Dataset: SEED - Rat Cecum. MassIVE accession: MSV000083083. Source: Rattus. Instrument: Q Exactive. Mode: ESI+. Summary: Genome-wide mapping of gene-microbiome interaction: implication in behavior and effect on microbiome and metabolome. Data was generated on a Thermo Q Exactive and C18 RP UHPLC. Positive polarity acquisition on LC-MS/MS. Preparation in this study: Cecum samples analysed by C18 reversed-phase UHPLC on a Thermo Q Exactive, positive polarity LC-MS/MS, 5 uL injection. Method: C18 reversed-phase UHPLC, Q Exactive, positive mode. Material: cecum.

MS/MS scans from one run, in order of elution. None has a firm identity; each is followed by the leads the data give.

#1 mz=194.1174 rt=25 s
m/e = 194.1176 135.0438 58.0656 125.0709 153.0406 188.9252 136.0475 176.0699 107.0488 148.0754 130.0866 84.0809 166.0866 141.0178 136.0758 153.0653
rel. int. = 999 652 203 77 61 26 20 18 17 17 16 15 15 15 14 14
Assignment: Tentatively (4-carboxyphenyl)methyl-trimethylazanium, C[N+](C)(C)Cc1ccc(C(=O)O)cc1 (C11H16NO2, [M]+). (p = 0.55).
Candidates for C11H16NO2 [M]+, with the chance of each: (4-carboxyphenyl)methyl-trimethylazanium, C[N+](C)(C)Cc1ccc(C(=O)O)cc1, p=0.55; (3-carboxyphenyl)methyl-trimethylazanium, C[N+](C)(C)Cc1cccc(C(=O)O)c1, p=0.06; other, p=0.39
Fragment ions: 194.1176: C11H16NO2+ precursor; 135.0438: C8H7O2+; 58.0656: C3H8N+

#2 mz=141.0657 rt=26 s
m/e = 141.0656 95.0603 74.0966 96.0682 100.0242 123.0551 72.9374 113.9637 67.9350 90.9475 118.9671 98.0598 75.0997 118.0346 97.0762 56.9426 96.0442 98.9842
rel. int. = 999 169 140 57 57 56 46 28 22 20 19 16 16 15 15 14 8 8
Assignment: Likely formula C6H8N2O2 ([M+H]+, ion C6H9N2O2+).

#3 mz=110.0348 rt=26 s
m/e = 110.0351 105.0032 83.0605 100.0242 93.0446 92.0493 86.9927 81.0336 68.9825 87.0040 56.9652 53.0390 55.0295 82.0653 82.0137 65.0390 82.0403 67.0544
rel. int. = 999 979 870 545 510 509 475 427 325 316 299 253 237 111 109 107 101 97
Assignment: Ion formula probably C4H4N3O+. May be an in-source fragment.

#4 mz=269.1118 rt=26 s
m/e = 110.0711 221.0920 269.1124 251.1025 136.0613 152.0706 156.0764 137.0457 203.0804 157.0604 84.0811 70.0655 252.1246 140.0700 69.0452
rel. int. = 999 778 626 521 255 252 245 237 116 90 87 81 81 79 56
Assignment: Ion formula probably C12H17N2O5+. A better scan would help confirm this. (p = 0.84).
Fragment ions: 269.1124: C12H17N2O5+ precursor; 251.1025: C12H15N2O4+; 221.0920: C11H13N2O3+; 203.0804: C11H11N2O2+; 157.0604: C6H9N2O3+; 152.0706: C8H10NO2+; 140.0700: C7H10NO2+; 136.0613: C4H10NO4+; 84.0811: C5H10N+; 70.0655: C4H8N+; 69.0452: C3H5N2+

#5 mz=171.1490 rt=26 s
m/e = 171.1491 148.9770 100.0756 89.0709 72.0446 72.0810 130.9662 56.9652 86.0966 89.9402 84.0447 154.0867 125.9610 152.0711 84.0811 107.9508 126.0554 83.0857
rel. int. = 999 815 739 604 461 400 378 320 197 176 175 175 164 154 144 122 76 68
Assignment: Likely formula C9H18N2O ([M+H]+, ion C9H19N2O+). A better scan would help confirm this. (p = 0.80).
Fragment ions: 171.1491: C9H19N2O+ precursor; 100.0756: C5H10NO+; 89.0709: C3H9N2O+; 86.0966: C5H12N+; 84.0811: C5H10N+; 84.0447: C4H6NO+; 83.0857: C6H11+; 72.0810: C4H10N+; 72.0446: C3H6NO+

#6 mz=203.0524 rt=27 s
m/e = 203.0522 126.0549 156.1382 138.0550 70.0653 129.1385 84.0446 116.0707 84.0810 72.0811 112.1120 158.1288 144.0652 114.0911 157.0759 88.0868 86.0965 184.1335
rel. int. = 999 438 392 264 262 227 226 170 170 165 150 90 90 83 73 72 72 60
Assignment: Fragments with one fitting formula: 157.0759 C10H9N2+, 138.0550 C7H8NO2+, 126.0549 C6H8NO2+, 84.0446 C4H6NO+. Commonly read as 84.0446 (glutamate or glutamine fragment), though other structures fit. No formula scored well. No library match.

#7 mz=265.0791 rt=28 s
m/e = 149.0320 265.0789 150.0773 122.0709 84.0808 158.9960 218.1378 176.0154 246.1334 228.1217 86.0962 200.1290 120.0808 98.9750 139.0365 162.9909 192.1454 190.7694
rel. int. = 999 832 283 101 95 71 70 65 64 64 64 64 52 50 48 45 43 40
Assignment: Tentatively Thymidine, Cc1cn(C2CC(O)C(CO)O2)c(=O)[nH]c1=O (C10H14N2O5, [M+Na]+). Class: Pyrimidine nucleosides. (p = 0.59).
Candidates for C10H14N2O5 [M+Na]+, with the chance of each: Thymidine, Cc1cn(C2CC(O)C(CO)O2)c(=O)[nH]c1=O, p=0.59; Cc1cn(C2OCC(O)C2CO)c(=O)nc1O, p=0.06; other, p=0.35
Fragment ions: 265.0789: C10H14N2NaO5+ precursor; 149.0320: C5H6N2NaO2+; 139.0365: C5H8NaO3+; 120.0808: C8H10N+; 86.0962: C5H12N+; 84.0808: C5H10N+

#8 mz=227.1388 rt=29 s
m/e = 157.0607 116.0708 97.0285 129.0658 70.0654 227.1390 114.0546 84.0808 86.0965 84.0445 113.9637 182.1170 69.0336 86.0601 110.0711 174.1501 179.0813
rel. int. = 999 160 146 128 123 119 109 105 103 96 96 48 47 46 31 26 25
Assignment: [M+H]+ of C11H18N2O3, probably pentobarbital, CCCC(C)C1(CC)C(=O)NC(=O)NC1=O. Class: Azolidines. (p = 0.70).
Candidates for C11H18N2O3 [M+H]+, with the chance of each: pentobarbital, CCCC(C)C1(CC)C(=O)NC(=O)NC1=O, p=0.70; other, p=0.30
Fragment ions: 227.1390: C11H19N2O3+ precursor; 182.1170: C10H16NO2+; 157.0607: C6H9N2O3+; 129.0658: C5H9N2O2+; 116.0708: C5H10NO2+; 114.0546: C5H8NO2+; 97.0285: C5H5O2+; 86.0965: C5H12N+; 86.0601: C4H8NO+; 84.0808: C5H10N+; 84.0445: C4H6NO+; 70.0654: C4H8N+; 69.0336: C4H5O+
